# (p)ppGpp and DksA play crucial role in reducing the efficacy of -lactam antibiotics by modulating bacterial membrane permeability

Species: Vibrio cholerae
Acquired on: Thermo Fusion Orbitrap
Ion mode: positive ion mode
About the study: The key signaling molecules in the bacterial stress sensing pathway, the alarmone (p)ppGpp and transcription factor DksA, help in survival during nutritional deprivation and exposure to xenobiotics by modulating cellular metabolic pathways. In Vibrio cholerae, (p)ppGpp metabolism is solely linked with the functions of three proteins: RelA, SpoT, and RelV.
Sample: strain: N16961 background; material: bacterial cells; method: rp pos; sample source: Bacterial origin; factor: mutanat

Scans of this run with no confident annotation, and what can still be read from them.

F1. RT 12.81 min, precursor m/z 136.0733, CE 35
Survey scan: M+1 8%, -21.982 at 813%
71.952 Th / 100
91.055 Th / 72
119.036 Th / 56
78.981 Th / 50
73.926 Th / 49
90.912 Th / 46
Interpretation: Composition C6H11NNaO+; not identified further. Another ion of the same compound would help confirm this. Some main peaks are unassigned, so the spectrum may be mixed.

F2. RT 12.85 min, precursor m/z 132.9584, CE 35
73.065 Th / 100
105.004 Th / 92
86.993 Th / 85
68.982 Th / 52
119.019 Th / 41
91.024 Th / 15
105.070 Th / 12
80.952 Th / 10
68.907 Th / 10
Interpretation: Not annotated. The spectrum may be mixed.

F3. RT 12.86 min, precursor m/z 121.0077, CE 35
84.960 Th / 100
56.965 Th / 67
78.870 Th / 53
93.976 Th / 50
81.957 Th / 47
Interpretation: Reads as inorganic or metal-containing ion. The spectrum may be mixed.
